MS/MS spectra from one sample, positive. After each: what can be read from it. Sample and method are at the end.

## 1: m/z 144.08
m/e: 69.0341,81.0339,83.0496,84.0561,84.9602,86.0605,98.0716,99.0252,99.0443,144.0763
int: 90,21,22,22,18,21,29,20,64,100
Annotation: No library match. No confident formula. By mass alone: 99.0443 C5H7O2+, 83.0496 C5H7O+, 69.0341 C4H5O+. Retention 2.9 min.

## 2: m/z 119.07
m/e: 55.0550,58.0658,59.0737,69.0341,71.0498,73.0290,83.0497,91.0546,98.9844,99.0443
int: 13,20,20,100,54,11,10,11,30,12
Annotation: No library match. No confident formula. By mass alone: 73.0290 C3H5O2+, 71.0498 C4H7O+, 58.0658 C3H8N+, 55.0550 C4H7+. Retention 3.0 min.

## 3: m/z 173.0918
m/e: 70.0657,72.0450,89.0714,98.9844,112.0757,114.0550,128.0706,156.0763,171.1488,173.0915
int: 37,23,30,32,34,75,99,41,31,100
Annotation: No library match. No confident formula. By mass alone: 114.0550 C5H8NO2+, 112.0757 C6H10NO+, 89.0714 C3H9N2O+, 72.0450 C3H6NO+, 70.0657 C4H8N+. Retention 2.9 min.

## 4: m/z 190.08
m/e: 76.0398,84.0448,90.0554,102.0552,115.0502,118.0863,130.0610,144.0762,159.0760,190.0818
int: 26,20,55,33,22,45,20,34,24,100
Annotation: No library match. No confident formula. By mass alone: 90.0554 C3H8NO2+, 76.0398 C2H6NO2+. Retention 2.9 min.

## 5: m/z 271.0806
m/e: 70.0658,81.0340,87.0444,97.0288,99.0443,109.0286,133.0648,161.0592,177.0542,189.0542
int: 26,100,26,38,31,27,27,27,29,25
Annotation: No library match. No confident formula. By mass alone: 109.0286 C6H5O2+, 99.0443 C5H7O2+, 97.0288 C5H5O2+, 87.0444 C4H7O2+, 81.0340 C5H5O+, 70.0658 C4H8N+. Retention 3.0 min.

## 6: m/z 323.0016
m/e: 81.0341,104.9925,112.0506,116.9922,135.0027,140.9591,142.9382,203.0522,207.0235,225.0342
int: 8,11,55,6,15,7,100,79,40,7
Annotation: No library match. No confident formula. By mass alone: 112.0506 C4H6N3O+, 81.0341 C5H5O+. Retention 3.0 min.

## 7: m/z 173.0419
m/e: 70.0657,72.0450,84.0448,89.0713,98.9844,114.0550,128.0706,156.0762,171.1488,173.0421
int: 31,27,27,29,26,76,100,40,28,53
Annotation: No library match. No confident formula. Retention 2.9 min.

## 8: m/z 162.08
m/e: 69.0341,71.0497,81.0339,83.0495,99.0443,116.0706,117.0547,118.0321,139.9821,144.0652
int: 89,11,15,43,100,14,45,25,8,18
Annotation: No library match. No confident formula. Retention 3.0 min.

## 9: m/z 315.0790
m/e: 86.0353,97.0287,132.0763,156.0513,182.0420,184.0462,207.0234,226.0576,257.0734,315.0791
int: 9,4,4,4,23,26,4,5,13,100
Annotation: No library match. No confident formula. By mass alone: 97.0287 C5H5O2+. Retention 2.9 min.

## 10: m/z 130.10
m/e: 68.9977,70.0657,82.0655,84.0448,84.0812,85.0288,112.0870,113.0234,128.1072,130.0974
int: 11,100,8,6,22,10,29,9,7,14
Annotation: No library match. No confident formula. By mass alone: 70.0657 C4H8N+. Retention 3.0 min.

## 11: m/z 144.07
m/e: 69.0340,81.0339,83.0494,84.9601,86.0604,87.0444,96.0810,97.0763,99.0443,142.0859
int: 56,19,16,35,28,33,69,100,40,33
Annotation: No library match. No confident formula. By mass alone: 97.0763 C5H9N2+, 96.0810 C6H10N+. Retention 3.0 min.

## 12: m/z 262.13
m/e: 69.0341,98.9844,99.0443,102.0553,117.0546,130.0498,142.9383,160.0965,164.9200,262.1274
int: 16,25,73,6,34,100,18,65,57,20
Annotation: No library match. No confident formula. By mass alone: 130.0498 C5H8NO3+, 117.0546 C5H9O3+, 102.0553 C4H8NO2+, 99.0443 C5H7O2+, 69.0341 C4H5O+. Retention 2.9 min.

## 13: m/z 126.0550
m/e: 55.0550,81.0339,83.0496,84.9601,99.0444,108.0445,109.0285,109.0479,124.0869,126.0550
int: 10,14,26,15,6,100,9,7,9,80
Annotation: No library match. No confident formula. By mass alone: 109.0285 C6H5O2+, 108.0445 C6H6NO+, 99.0444 C5H7O2+, 83.0496 C5H7O+, 81.0339 C5H5O+, 55.0550 C4H7+. Retention 3.0 min.

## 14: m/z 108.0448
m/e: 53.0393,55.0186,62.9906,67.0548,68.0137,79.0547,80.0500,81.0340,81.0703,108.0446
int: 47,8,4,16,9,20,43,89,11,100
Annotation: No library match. No confident formula. By mass alone: 81.0340 C5H5O+, 80.0500 C5H6N+, 68.0137 C3H2NO+, 55.0186 C3H3O+, 53.0393 C4H5+. Retention 3.0 min.

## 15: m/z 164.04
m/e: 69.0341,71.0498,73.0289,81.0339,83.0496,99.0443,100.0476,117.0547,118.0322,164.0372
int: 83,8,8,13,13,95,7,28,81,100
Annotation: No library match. No confident formula. By mass alone: 83.0496 C5H7O+, 73.0289 C3H5O2+, 71.0498 C4H7O+, 69.0341 C4H5O+. Retention 2.9 min.

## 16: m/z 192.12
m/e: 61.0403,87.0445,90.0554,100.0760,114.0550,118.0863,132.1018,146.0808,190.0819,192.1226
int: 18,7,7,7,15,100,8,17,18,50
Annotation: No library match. No confident formula. By mass alone: 146.0808 C6H12NO3+, 118.0863 C5H12NO2+. Retention 2.9 min.

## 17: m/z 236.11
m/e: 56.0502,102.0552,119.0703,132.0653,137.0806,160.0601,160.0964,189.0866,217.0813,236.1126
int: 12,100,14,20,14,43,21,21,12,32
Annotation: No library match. No confident formula. By mass alone: 56.0502 C3H6N+. Retention 3.0 min.

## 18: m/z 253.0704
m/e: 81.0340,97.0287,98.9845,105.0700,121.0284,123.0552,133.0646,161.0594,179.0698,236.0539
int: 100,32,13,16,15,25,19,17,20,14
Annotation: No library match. No confident formula. By mass alone: 105.0700 C8H9+, 97.0287 C5H5O2+, 81.0340 C5H5O+. Retention 3.0 min.

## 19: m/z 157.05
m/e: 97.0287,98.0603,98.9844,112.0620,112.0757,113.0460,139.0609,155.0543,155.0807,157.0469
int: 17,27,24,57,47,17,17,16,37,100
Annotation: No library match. No confident formula. By mass alone: 97.0287 C5H5O2+. Retention 3.0 min.

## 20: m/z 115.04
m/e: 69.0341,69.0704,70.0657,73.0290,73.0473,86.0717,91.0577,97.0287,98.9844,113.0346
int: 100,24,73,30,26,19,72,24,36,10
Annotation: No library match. No confident formula. By mass alone: 97.0287 C5H5O2+, 73.0290 C3H5O2+, 69.0341 C4H5O+. Retention 3.0 min.

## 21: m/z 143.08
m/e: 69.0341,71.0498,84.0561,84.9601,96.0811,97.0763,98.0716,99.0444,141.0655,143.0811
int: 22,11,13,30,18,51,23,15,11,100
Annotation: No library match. No confident formula. By mass alone: 141.0655 C6H9N2O2+, 99.0444 C5H7O2+, 98.0716 C4H8N3+, 97.0763 C5H9N2+, 96.0811 C6H10N+, 84.0561 C3H6N3+. Retention 2.9 min.

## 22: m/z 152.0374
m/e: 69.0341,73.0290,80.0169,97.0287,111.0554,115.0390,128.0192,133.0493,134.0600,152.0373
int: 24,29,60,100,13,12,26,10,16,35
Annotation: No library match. No confident formula. By mass alone: 73.0290 C3H5O2+. Retention 3.0 min.

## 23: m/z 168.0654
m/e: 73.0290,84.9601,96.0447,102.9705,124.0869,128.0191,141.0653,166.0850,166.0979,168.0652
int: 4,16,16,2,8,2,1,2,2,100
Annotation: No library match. No confident formula. By mass alone: 96.0447 C5H6NO+, 73.0290 C3H5O2+. Retention 3.0 min.

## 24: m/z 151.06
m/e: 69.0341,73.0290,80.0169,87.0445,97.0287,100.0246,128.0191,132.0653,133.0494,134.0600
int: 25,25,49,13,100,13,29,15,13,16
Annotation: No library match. No confident formula. By mass alone: 87.0445 C4H7O2+, 73.0290 C3H5O2+. Retention 3.0 min.

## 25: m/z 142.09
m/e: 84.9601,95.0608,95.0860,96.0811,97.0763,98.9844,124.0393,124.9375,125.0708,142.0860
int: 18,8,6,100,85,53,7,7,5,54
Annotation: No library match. No confident formula. Retention 3.0 min.

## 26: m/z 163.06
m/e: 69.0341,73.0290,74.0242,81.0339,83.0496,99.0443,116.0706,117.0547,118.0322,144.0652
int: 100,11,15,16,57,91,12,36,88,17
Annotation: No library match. No confident formula. By mass alone: 117.0547 C5H9O3+, 99.0443 C5H7O2+, 83.0496 C5H7O+, 73.0290 C3H5O2+, 69.0341 C4H5O+. Retention 3.0 min.

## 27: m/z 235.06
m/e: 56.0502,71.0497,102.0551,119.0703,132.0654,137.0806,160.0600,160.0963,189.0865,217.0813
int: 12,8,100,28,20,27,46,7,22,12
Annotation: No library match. No confident formula. By mass alone: 132.0654 C5H10NO3+, 102.0551 C4H8NO2+, 71.0497 C4H7O+, 56.0502 C3H6N+. Retention 3.0 min.

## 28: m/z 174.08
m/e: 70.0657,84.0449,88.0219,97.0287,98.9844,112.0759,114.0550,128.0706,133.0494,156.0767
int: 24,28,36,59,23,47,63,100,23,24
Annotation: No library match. No confident formula. By mass alone: 70.0657 C4H8N+. Retention 3.0 min.

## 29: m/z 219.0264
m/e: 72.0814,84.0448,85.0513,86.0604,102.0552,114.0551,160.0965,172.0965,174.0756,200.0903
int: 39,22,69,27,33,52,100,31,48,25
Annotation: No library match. No confident formula. By mass alone: 114.0551 C5H8NO2+, 102.0552 C4H8NO2+, 86.0604 C4H8NO+, 84.0448 C4H6NO+. Retention 3.0 min.

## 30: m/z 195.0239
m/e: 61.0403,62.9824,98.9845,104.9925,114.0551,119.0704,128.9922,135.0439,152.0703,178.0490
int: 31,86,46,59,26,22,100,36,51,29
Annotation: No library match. No confident formula. Retention 3.0 min.

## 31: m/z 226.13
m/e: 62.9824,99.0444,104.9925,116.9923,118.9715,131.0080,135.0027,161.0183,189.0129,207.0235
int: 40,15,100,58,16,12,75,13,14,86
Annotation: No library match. No confident formula. Retention 3.0 min.

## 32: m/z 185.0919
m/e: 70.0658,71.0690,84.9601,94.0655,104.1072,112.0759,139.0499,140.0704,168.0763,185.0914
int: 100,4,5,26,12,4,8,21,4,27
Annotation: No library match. No confident formula. By mass alone: 139.0499 C6H7N2O2+, 104.1072 C5H14NO+, 94.0655 C6H8N+, 70.0658 C4H8N+. Retention 2.9 min.

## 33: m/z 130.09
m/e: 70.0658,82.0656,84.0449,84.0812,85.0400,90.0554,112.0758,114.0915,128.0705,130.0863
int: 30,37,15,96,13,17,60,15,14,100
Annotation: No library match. No confident formula. Retention 2.9 min.

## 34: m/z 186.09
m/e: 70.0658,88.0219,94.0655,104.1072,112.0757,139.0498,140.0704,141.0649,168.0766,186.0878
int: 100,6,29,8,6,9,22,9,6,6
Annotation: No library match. No confident formula. By mass alone: 112.0757 C6H10NO+, 104.1072 C5H14NO+, 94.0655 C6H8N+, 70.0658 C4H8N+. Retention 2.9 min.

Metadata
Organism or sample type: Nostoc punctiforme
MS platform: Q Exactive
Preparation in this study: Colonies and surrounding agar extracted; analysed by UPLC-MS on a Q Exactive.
Genotype: wild type
Medium: BG110 agar (no nitrogen)
Extract: colony and surrounding agar
Strain: ATCC 29133 (PCC 73102)
Data set: Nostoc punctiforme ATCC 29133
